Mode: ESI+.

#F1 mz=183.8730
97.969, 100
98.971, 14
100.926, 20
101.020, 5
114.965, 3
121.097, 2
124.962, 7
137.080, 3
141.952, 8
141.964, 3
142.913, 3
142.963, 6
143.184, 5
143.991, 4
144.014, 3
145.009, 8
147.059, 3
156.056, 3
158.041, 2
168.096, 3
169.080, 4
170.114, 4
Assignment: Likely inorganic or metal-containing ion. A better scan would help confirm this. It comes off at 1.5 min.

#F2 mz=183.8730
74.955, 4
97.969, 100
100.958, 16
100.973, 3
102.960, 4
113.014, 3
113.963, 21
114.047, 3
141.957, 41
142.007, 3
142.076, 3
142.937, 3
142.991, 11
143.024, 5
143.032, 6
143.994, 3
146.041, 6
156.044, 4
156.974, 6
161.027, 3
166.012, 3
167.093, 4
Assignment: Likely inorganic or metal-containing ion. It comes off at 1.5 min.

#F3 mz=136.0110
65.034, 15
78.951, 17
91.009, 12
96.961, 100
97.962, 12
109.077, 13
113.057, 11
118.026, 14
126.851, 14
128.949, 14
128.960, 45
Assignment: Likely inorganic or metal-containing ion. It comes off at 1.6 min.

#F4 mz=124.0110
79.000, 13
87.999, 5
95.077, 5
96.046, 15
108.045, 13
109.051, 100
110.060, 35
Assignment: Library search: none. No formula scored well. It comes off at 1.6 min.

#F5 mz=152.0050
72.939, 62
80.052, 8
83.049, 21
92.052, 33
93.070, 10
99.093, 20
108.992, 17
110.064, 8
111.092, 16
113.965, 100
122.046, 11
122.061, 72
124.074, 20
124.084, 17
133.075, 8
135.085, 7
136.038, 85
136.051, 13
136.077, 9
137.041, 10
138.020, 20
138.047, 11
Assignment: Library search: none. No formula scored well. It comes off at 1.7 min.

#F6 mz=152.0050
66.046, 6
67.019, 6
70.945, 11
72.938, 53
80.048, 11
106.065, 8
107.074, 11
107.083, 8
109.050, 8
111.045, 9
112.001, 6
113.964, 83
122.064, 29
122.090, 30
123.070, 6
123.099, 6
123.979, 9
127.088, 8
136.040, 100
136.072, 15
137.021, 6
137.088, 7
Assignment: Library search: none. No formula scored well. It comes off at 1.7 min.

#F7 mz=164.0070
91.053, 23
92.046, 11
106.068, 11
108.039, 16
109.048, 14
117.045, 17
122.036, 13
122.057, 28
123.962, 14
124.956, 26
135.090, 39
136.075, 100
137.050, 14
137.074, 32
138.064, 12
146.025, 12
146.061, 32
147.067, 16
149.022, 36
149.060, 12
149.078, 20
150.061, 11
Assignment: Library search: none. No formula scored well. It comes off at 1.7 min.

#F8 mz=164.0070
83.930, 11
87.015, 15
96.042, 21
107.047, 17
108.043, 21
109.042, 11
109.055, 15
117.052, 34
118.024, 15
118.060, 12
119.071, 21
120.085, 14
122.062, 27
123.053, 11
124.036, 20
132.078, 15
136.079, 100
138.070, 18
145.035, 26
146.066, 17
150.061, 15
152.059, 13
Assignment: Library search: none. No formula scored well. It comes off at 1.7 min.

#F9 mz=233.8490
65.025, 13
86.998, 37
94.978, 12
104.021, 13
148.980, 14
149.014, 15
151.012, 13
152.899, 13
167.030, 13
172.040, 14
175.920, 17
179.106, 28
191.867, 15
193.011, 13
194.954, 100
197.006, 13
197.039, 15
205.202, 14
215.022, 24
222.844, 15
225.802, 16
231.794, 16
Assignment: Tentative composition C4BrCl2NNa+. Some main peaks are unassigned, so the spectrum may be mixed. It comes off at 1.8 min.

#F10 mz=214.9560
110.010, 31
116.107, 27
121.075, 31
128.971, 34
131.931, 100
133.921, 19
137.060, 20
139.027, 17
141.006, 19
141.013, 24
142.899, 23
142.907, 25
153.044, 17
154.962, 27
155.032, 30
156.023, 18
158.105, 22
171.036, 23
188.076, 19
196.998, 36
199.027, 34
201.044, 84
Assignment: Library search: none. No formula scored well. It comes off at 1.8 min.

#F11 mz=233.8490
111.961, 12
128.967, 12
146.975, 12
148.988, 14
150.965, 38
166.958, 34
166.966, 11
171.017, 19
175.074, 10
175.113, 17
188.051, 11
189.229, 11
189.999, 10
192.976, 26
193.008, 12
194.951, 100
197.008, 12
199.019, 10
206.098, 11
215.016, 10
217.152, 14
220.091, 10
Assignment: Tentative composition C4BrCl2NNa+. Some main peaks are unassigned, so the spectrum may be mixed. It comes off at 1.8 min.

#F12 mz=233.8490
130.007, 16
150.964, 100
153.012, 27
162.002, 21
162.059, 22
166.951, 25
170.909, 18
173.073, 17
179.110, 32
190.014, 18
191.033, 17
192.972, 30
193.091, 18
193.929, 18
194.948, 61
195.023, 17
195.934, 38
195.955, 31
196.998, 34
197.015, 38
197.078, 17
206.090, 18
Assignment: Tentative composition C4BrCl2NNa+. Some main peaks are unassigned, so the spectrum may be mixed. It comes off at 1.8 min.

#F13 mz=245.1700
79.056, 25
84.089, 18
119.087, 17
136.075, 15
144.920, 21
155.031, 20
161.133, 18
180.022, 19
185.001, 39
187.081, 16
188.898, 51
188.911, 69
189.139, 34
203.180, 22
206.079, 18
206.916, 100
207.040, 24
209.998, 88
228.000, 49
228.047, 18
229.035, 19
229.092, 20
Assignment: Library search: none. No formula scored well. It comes off at 1.9 min.

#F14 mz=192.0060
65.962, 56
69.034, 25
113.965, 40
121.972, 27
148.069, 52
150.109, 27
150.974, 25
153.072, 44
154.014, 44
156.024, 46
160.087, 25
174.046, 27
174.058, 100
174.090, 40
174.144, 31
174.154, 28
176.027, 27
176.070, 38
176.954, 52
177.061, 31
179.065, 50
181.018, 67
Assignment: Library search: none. No formula scored well. By mass alone: 69.034 C4H5O+. It comes off at 2.0 min.

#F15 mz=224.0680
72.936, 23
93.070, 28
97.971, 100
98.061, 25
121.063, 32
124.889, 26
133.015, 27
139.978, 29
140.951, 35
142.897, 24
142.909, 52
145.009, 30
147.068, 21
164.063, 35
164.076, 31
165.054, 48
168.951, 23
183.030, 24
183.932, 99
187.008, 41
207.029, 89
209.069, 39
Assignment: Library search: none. No formula scored well. By mass alone: 98.061 C5H8NO+, 93.070 C7H9+. It comes off at 2.0 min.

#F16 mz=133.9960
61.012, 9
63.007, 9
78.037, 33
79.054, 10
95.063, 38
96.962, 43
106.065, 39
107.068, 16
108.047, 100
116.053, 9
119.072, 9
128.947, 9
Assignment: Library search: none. No formula scored well. It comes off at 2.0 min.

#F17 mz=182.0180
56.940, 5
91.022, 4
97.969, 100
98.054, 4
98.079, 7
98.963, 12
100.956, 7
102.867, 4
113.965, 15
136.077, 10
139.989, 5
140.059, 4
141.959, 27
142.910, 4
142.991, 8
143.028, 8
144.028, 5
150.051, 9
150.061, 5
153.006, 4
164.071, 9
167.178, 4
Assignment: Likely inorganic or metal-containing ion. It comes off at 2.0 min.

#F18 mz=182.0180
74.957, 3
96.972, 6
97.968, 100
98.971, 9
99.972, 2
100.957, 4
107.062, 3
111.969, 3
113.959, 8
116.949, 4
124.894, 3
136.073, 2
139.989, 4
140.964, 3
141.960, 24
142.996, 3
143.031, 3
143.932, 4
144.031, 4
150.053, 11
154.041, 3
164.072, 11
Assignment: Likely inorganic or metal-containing ion. It comes off at 2.0 min.

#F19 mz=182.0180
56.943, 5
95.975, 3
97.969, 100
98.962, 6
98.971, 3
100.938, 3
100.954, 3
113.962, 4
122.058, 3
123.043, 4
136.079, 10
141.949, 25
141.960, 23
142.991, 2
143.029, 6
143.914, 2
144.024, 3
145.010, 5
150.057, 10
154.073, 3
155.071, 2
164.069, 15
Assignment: Likely inorganic or metal-containing ion. It comes off at 2.0 min.

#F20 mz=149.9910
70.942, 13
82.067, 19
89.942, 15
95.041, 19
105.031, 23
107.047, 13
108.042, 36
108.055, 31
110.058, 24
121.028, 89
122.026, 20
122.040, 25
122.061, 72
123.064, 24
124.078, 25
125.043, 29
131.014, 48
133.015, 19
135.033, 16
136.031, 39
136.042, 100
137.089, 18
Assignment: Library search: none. No formula scored well. It comes off at 2.0 min.

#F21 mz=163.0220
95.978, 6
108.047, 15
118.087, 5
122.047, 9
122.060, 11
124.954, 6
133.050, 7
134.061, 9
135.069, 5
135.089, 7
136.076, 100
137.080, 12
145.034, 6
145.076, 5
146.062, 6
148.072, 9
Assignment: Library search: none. No formula scored well. It comes off at 2.0 min.

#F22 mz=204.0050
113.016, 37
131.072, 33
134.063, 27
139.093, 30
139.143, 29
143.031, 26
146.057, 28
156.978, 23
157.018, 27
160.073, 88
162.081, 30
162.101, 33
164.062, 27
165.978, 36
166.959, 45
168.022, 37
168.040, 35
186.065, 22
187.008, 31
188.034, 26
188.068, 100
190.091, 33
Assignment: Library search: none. No formula scored well. It comes off at 2.0 min.

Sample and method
Organism: Lecanicillium psalliotae
Instrument: Xevo TQ MS
Strain: H35
Medium: coffee
Data set: L psaliote H35 pure compared on three substrates
